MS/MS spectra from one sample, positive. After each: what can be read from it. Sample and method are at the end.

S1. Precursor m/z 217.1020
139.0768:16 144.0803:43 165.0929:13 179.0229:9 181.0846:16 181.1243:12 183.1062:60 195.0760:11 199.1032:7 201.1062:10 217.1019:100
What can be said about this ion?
Precursor loses HCl to 181.1243. No formula scored well. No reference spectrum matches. It comes off at 116 s.

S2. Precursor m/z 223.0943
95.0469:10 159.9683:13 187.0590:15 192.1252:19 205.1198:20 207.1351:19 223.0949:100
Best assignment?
Ion formula probably C10H16NaO4+. This scan alone may not settle the call. It comes off at 118 s.

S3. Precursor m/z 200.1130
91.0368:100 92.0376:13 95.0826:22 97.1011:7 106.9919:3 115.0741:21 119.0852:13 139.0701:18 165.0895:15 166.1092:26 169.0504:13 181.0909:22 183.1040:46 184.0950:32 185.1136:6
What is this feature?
Ion formula C6H18NO6+; adduct and structure open. This scan alone may not settle the call. It comes off at 119 s.

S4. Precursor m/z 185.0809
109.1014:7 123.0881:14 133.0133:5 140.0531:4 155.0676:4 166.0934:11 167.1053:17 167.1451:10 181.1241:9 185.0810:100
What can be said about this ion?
Ion formula C9H13O4+; adduct and structure open. This scan alone may not settle the call. It comes off at 125 s.

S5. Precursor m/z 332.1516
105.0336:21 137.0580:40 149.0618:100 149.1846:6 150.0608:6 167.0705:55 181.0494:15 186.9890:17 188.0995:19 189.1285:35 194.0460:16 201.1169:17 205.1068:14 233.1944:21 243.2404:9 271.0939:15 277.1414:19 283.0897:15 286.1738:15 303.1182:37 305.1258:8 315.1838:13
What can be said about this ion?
Ion formula probably C18H22NO5+. This scan alone may not settle the call. Much of the strong signal is not assigned to this ion. It comes off at 129 s.

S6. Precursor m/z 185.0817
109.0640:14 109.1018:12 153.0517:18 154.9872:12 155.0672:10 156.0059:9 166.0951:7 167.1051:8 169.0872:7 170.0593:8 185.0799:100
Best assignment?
Ion formula C9H13O4+; adduct and structure open. This scan alone may not settle the call. It comes off at 129 s.

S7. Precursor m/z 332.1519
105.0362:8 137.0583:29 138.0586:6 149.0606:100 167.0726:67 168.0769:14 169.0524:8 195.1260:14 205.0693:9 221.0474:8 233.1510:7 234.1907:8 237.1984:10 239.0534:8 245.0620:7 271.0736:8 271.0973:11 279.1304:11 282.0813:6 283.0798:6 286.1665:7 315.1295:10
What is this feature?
Ion formula probably C15H26NO5S+. It comes off at 130 s.
Annotated peaks: m/z 105.0362 C4H9OS+ | m/z 137.0583 C8H9O2+ | m/z 138.0586 C4H12NO2S+ | m/z 149.0606 C9H9O2+ | m/z 167.0726 C6H15O3S+ | m/z 169.0524 C5H13O4S+ | m/z 205.0693 C12H13OS+ | m/z 221.0474 C8H13O5S+ | m/z 271.0973 C13H19O4S+ loss of C2H7NO | m/z 286.1665 C14H24NO5+ loss of CH2S

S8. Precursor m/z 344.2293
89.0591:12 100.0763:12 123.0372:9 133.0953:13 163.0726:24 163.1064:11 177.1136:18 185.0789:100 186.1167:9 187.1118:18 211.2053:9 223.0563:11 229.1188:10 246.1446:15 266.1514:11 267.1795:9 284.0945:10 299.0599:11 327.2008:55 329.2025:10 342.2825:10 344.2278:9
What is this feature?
Ion formula probably C14H34NO8+. This scan alone may not settle the call. It comes off at 130 s.

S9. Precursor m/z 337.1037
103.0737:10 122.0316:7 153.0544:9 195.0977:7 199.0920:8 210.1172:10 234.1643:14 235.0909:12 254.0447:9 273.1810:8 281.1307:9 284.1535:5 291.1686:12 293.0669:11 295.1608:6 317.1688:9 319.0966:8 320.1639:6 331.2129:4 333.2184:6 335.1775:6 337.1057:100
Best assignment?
Ion formula probably C18H18NaO5+. This ion alone may not settle the call. It comes off at 132 s.

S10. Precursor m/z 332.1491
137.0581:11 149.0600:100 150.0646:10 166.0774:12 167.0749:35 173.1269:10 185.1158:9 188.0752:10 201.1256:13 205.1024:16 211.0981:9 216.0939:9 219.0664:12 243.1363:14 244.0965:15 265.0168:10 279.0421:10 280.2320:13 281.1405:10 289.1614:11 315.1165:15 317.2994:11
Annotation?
Likely formula C18H21NO5 ([M+H]+, ion C18H22NO5+). It comes off at 132 s.
Annotated peaks: m/z 149.0600 C9H9O2+ | m/z 185.1158 C10H17O3+ | m/z 201.1256 C14H17O+ | m/z 205.1024 C16H13+ | m/z 219.0664 C12H11O4+ | m/z 243.1363 C16H19O2+ loss of C2H3NO3 | m/z 244.0965 C14H14NO3+ loss of C4H8O2

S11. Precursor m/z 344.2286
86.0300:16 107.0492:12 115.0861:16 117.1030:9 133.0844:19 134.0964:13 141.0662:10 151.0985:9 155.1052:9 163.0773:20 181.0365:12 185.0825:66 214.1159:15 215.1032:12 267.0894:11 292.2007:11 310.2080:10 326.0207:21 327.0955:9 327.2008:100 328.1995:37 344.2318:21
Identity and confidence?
Ion formula probably C14H34NO8+. This scan alone may not settle the call. It comes off at 133 s.

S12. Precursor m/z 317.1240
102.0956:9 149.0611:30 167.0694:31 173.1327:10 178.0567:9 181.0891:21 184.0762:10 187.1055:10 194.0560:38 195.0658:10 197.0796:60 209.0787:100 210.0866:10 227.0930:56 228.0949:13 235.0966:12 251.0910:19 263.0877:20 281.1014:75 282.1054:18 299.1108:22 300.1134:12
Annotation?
Ion formula C14H21O8+; adduct and structure open. May be an in-source fragment. It comes off at 136 s.

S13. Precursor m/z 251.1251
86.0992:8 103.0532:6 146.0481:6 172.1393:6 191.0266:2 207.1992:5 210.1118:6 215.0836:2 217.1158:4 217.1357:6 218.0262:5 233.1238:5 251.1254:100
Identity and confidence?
Ion formula probably C12H20NaO4+. This scan alone may not settle the call. It comes off at 138 s.

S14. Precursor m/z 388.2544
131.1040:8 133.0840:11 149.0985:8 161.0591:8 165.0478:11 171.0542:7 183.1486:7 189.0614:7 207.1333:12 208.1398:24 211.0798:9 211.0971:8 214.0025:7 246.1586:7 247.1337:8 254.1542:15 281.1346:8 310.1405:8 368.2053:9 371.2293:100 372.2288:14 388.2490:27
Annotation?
[M+NH4]+ of C16H34O9, probably Octaethylene glycol, OCCOCCOCCOCCOCCOCCOCCOCCO. Class: Organooxygen compounds. This scan alone may not settle the call. It comes off at 138 s.
Ranked candidates for C16H34O9 [M+NH4]+: Octaethylene glycol, OCCOCCOCCOCCOCCOCCOCCOCCO 0.81 | something else 0.19
Annotated peaks: m/z 161.0591 C10H9O2+ | m/z 211.0798 C7H15O7+ | m/z 211.0971 C11H15O4+ | m/z 371.2293 C16H35O9+ loss of NH3 | m/z 388.2490 C16H38NO9+ (precursor)

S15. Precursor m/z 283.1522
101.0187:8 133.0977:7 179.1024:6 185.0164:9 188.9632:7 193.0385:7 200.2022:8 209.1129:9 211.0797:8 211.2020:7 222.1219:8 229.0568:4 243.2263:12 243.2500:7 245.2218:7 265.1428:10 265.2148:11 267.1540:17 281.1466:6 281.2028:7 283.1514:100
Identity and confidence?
Ion formula probably C15H23O5+. This scan alone may not settle the call. It comes off at 140 s.

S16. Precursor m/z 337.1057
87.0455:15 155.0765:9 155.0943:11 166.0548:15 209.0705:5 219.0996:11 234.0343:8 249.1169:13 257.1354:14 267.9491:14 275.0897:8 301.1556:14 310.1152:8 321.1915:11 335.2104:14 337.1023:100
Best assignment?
Ion formula probably C18H18NaO5+. This ion alone may not settle the call. It comes off at 141 s.

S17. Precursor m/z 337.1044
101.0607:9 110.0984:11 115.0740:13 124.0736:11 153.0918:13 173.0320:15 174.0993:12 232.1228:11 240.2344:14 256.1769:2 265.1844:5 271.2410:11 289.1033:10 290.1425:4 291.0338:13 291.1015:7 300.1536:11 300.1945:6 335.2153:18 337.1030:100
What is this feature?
Ion formula C18H18NaO5+; adduct and structure open. This ion alone may not settle the call. It comes off at 143 s.

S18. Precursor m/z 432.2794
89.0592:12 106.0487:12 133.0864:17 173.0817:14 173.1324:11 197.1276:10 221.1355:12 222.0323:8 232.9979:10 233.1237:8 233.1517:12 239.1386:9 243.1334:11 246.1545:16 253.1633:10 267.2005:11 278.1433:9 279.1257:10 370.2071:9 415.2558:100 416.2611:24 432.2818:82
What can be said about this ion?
[M+NH4]+ of C18H38O10, probably Nonaethylene glycol, OCCOCCOCCOCCOCCOCCOCCOCCOCCO. This scan alone may not settle the call. It comes off at 145 s.
Ranked candidates for C18H38O10 [M+NH4]+: Nonaethylene glycol, OCCOCCOCCOCCOCCOCCOCCOCCOCCO 0.80 | something else 0.20
Annotated peaks: m/z 89.0592 C4H9O2+ (piece *CCOCCO) | m/z 133.0864 C6H13O3+ (piece *CCOCCOCCO) | m/z 173.0817 C8H13O4+ | m/z 173.1324 C13H17+ | m/z 233.1517 C15H21O2+ | m/z 253.1633 C11H25O6+ (piece *COCCOCCOCCOCCOCCO) | m/z 370.2071 C15H32NO9+ loss of C3H10O | m/z 415.2558 C18H39O10+ loss of NH3 | m/z 432.2818 C18H42NO10+ (precursor)

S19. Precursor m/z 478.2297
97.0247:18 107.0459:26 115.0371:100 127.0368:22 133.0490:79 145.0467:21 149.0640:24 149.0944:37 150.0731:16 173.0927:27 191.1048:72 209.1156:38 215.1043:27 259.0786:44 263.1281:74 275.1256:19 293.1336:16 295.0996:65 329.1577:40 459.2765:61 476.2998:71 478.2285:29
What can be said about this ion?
Ion formula C21H36NO11+; adduct and structure open. Much of the strong signal is not assigned to this ion. It comes off at 146 s.

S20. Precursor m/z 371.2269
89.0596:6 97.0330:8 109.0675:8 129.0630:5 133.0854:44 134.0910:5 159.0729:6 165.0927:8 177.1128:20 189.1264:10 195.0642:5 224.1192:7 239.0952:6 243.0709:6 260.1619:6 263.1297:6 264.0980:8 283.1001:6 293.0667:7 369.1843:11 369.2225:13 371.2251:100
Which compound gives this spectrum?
Ion formula probably C16H35O9+. It comes off at 146 s.

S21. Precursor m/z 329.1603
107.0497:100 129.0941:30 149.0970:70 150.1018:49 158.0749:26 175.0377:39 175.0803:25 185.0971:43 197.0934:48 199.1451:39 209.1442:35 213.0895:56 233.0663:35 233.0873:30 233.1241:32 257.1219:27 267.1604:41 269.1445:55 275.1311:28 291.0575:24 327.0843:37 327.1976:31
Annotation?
Ion formula probably C16H25O7+. This scan alone may not settle the call. Much of the strong signal is not assigned to this ion. It comes off at 150 s.

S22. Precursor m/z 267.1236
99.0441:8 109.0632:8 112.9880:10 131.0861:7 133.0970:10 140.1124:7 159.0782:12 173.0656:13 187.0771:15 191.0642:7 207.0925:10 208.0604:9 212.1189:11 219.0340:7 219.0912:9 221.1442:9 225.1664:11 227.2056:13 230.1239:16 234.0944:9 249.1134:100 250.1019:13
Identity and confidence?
Ion formula probably C15H15N4O+. It comes off at 151 s.
Ranked candidates for C15H14N4O [M+H]+: fepitrizol, Cn1nc(-c2cccnc2)nc1-c1ccccc1CO 0.29 | Nc1ccc2ncnc(Nc3cccc(CO)c3)c2c1 (in silico) 0.03 | something else 0.68
Annotated peaks: m/z 131.0861 C10H11+ | m/z 207.0925 C14H11N2+ loss of CH4N2O | m/z 212.1189 C13H14N3+ loss of C2HNO | m/z 249.1134 C15H13N4+ loss of H2O

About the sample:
Source: Homo sapiens
Instrument: maXis
Preparation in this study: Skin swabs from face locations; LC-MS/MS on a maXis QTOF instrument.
Sample: treatment: Colgate facial cleanser; material: facial skin swab; time: day 14, 24 hours after use
Title: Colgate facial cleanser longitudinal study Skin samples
